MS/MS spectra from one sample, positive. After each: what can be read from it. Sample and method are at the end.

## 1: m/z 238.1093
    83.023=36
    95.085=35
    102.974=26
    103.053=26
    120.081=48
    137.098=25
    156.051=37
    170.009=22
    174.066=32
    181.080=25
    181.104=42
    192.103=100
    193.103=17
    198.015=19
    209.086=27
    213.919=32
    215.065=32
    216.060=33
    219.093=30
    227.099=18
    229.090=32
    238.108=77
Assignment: Best ion formula, uncertain: C12H16NO4+. Much of the strong signal is not assigned to this ion. Retention 175 s.

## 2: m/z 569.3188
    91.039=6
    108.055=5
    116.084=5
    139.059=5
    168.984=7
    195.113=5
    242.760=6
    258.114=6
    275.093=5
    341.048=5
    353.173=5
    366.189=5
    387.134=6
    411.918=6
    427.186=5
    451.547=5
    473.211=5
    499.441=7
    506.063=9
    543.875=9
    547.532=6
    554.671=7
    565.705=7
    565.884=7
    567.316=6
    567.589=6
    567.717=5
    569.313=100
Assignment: Best ion formula, uncertain: C24H50NaO13+. Another ion of the same compound would help confirm this. Retention 176 s.

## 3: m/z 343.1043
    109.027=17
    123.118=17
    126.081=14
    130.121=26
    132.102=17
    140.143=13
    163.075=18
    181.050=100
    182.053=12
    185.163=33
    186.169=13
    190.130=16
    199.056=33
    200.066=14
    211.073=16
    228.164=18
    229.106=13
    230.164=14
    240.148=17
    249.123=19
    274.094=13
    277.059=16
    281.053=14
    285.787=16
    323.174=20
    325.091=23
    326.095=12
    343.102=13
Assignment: Best ion formula, uncertain: C15H19O9+. This scan alone may not settle the call. Much of the strong signal is not assigned to this ion. Retention 178 s.

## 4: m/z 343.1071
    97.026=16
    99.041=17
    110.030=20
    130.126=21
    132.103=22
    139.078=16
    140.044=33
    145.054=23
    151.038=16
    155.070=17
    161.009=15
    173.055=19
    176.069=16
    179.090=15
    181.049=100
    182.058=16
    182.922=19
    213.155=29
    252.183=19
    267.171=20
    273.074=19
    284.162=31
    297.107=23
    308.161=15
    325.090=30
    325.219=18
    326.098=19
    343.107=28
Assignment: Best ion formula, uncertain: C15H19O9+. This scan alone may not settle the call. Much of the strong signal is not assigned to this ion. Retention 179 s.

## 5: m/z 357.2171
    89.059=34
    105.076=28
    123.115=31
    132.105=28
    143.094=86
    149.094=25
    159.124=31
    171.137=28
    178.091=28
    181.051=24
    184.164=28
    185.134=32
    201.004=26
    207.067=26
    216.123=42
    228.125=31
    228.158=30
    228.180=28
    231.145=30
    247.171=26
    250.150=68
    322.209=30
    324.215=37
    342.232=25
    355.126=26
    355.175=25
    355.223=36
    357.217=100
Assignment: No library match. No formula scored well. By mass alone: 89.059 C4H9O2+. Possible markers: 89.059 (polyethylene glycol unit). Retention 180 s.

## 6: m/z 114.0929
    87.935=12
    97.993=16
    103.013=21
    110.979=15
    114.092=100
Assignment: Best ion formula, uncertain: C6H12NO+. This scan alone may not settle the call. Retention 182 s.

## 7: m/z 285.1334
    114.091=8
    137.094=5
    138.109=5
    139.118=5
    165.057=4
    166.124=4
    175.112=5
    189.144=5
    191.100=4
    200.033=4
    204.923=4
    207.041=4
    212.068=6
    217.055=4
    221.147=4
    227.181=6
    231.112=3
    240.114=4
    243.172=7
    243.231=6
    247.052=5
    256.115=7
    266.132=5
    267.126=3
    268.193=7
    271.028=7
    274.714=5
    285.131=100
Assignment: Best ion formula, uncertain: C12H22NaO6+. Another ion of the same compound would help confirm this. Retention 186 s.

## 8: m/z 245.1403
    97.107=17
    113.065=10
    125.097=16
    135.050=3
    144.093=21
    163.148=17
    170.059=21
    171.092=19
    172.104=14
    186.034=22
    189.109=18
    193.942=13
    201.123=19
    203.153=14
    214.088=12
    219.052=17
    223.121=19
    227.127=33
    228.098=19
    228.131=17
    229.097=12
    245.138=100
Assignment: The ion is C12H21O5+. This scan alone may not settle the call. Retention 186 s.

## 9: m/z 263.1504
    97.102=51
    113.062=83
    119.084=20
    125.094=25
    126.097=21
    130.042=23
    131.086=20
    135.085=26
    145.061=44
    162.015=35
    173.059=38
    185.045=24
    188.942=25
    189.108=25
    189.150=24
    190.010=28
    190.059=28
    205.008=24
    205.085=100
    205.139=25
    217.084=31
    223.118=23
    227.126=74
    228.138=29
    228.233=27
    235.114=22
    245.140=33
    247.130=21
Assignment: Best ion formula, uncertain: C12H23O6+. Much of the strong signal is not assigned to this ion. Retention 188 s.

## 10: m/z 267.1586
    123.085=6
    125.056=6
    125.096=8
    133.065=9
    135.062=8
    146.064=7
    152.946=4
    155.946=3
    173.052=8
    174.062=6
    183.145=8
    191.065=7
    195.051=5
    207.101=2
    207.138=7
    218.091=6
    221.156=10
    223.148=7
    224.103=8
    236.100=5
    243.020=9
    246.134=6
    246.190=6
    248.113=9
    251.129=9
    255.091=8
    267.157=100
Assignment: Best ion formula, uncertain: C13H24NaO4+. This scan alone may not settle the call. Retention 189 s.

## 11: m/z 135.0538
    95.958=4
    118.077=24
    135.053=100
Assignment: Best ion formula, uncertain: C5H8N2NaO+. Another ion of the same compound would help confirm this. Retention 189 s.

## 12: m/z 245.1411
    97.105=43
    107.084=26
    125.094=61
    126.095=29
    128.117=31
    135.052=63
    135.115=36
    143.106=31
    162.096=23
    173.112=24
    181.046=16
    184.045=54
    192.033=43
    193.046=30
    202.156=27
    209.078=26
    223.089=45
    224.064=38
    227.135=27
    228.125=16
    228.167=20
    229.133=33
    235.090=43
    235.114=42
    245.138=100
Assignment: The ion is C12H21O5+. This scan alone may not settle the call. Much of the strong signal is not assigned to this ion. Retention 189 s.

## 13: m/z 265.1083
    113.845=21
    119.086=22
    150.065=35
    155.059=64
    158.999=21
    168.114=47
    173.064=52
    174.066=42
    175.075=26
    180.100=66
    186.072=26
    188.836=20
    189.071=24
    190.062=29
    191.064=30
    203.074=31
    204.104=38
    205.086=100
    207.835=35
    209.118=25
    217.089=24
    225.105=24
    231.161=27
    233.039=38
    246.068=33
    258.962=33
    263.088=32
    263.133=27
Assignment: Best ion formula, uncertain: C14H17O5+. This scan alone may not settle the call. Much of the strong signal is not assigned to this ion. Retention 192 s.

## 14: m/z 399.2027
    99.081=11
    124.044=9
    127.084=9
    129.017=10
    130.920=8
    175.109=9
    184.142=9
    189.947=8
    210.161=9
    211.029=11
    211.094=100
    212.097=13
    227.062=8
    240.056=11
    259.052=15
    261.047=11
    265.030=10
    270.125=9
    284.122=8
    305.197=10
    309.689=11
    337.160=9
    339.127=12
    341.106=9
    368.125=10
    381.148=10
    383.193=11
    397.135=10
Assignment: Best ion formula, uncertain: C18H32NaO8+. Retention 192 s.

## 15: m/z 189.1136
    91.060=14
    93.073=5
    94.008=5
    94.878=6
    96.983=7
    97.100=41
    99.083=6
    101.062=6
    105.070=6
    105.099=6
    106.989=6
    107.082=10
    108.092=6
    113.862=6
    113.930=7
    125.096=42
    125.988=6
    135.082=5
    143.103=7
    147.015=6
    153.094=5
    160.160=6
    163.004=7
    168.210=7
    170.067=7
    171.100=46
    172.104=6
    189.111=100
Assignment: The ion is C9H17O4+. Retention 193 s.

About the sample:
Source: Homo sapiens
Acquired on: maXis
This injection: material: hand skin swab; method: C18 reverse phase, ESI positive, maXis; clinical group: healthy; extract: ethanol-water (1:1)
Dataset: Trace detection of skin molecules on objects Volunteers 1-11 MS/MS Data
Accession: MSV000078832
